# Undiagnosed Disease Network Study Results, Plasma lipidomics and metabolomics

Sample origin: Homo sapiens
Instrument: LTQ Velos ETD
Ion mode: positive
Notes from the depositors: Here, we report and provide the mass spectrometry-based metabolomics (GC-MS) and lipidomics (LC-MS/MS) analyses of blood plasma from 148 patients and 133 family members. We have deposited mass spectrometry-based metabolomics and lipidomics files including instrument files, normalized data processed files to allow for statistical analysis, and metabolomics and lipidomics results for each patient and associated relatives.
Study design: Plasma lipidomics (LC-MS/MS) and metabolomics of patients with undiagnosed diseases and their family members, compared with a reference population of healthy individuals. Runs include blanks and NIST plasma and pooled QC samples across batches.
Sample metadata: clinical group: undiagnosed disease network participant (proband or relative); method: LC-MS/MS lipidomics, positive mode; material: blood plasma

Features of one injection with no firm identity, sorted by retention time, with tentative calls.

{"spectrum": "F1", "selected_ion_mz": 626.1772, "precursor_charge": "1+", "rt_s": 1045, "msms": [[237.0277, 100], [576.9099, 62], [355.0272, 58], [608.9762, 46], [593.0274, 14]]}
Reads as siloxane background ion. This scan alone may not settle the call.

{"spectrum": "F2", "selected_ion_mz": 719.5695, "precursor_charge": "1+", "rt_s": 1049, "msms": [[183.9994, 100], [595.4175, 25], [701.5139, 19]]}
A weak lead: SM 34:1;O3, C39H79N2O7P, [M+H]+. This scan alone may not settle the call.
Peak formulas, by exact mass: 183.9994 C3H7NO6P+

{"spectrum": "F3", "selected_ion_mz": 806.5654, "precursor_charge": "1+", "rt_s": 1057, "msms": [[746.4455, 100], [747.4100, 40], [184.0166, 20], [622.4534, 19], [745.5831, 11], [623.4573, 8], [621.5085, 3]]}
Ion formula C46H81NO8P+; adduct and structure open. This scan alone may not settle the call. Some main peaks are unassigned, so the spectrum may be mixed.

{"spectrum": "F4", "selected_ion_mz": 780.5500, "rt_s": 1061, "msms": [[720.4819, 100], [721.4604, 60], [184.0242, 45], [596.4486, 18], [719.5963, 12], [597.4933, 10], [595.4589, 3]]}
Best ion formula, uncertain: C44H79NO8P+. Some main peaks are unassigned, so the spectrum may be mixed.

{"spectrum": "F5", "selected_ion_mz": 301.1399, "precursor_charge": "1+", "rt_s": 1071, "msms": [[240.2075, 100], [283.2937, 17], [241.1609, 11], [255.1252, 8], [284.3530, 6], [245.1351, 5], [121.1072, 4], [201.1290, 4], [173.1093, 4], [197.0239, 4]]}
Best ion formula, uncertain: C16H22NaO4+. This scan alone may not settle the call.

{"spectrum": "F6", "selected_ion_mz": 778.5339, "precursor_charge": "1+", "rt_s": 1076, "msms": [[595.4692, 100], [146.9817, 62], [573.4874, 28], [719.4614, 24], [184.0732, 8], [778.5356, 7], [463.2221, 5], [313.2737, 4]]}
Best ion formula, uncertain: C42H78NNaO8P+. Likely class: Glycerophospholipids.
Peak formulas, by exact mass: 146.9817 C2H5NaO4P+; 463.2221 C23H37NaO6P+; 573.4874 C37H65O4+; 719.4614 C39H69NaO8P+; 778.5356 C42H78NNaO8P+ (precursor)

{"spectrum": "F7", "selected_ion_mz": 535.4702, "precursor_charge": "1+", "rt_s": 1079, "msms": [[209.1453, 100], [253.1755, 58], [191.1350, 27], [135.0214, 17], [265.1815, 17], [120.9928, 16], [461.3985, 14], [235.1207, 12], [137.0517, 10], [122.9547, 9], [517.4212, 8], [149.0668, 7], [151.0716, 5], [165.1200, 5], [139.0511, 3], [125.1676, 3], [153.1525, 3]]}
Ion formula C34H63O4+; adduct and structure open. This scan alone may not settle the call. Some main peaks are unassigned, so the spectrum may be mixed.

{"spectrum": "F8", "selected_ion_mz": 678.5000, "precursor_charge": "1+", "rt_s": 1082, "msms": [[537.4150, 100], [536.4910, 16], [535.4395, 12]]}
Reads as inorganic or metal-containing ion. This scan alone may not settle the call.

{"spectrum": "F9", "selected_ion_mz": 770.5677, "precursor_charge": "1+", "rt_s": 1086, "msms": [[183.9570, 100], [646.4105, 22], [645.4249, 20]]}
Best ion formula, uncertain: C43H81NO8P+. This scan alone may not settle the call.

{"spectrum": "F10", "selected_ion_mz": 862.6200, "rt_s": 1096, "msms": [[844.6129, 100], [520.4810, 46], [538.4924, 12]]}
A weak lead: Hex2Cer 34:1;O2, C46H87NO13, [M+H]+. This scan alone may not settle the call.
Peak formulas, by exact mass: 844.6129 C46H86NO12+

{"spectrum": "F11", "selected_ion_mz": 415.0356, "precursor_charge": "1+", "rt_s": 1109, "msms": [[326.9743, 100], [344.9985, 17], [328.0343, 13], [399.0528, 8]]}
Reads as inorganic or metal-containing ion. This scan alone may not settle the call.

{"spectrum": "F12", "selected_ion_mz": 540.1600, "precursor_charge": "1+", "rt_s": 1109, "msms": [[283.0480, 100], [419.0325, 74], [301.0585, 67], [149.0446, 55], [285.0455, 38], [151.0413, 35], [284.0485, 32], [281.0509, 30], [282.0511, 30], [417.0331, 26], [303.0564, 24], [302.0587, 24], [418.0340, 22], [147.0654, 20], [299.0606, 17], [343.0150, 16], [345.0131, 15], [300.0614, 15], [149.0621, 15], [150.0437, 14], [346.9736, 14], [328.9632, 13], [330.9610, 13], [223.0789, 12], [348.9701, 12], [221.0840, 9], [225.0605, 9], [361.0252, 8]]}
Fragments with one fitting formula: 149.0446 C5H9O5+, 147.0654 C6H11O4+.

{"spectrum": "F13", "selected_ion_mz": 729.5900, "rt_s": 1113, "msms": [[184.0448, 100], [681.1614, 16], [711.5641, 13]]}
Best ion formula, uncertain: C41H82N2O6P+. This scan alone may not settle the call.

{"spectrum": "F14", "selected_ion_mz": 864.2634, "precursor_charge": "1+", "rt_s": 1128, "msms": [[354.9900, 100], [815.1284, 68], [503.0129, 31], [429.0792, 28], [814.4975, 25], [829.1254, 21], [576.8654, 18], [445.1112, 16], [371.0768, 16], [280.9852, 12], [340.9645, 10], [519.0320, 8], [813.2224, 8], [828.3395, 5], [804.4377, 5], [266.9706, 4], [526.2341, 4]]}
Reads as siloxane background ion. This scan alone may not settle the call.

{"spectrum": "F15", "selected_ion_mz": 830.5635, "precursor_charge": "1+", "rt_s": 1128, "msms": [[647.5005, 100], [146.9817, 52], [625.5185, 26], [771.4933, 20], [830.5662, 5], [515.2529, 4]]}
Likely formula C46H82NO8P ([M+Na]+, ion C46H82NNaO8P+).
Peak formulas, by exact mass: 146.9817 C2H5NaO4P+; 625.5185 C41H69O4+; 771.4933 C43H73NaO8P+; 830.5662 C46H82NNaO8P+ (precursor)

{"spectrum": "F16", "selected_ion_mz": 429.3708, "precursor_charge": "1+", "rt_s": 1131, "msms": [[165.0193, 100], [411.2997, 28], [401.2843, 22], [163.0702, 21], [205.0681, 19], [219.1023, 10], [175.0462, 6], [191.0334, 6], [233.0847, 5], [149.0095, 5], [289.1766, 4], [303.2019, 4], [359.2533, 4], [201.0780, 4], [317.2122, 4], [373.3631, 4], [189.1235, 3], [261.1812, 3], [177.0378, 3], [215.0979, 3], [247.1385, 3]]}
Ion formula C29H49O2+; adduct and structure open. This scan alone may not settle the call. Some main peaks are unassigned, so the spectrum may be mixed.

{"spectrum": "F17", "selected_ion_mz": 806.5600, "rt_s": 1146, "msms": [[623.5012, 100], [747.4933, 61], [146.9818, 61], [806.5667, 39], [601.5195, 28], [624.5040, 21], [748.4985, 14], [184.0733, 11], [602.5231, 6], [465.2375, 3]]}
Best ion formula, uncertain: C44H82NNaO8P+.
Peak formulas, by exact mass: 146.9818 C2H5NaO4P+; 601.5195 C39H69O4+; 747.4933 C41H73NaO8P+; 806.5667 C44H82NNaO8P+ (precursor)

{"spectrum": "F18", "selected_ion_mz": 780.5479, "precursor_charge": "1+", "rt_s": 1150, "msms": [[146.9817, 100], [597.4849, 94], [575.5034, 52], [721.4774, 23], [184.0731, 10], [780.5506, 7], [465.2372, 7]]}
Likely formula C42H80NO8P ([M+Na]+, ion C42H80NNaO8P+). Likely class: Glycerophospholipids.
Peak formulas, by exact mass: 146.9817 C2H5NaO4P+; 465.2372 C23H39NaO6P+; 575.5034 C37H67O4+; 721.4774 C39H71NaO8P+; 780.5506 C42H80NNaO8P+ (precursor)

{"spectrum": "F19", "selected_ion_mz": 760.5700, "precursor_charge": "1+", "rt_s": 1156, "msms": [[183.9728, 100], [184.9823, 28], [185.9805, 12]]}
Best ion formula, uncertain: C45H78NO8+. This scan alone may not settle the call. Some main peaks are unassigned, so the spectrum may be mixed.
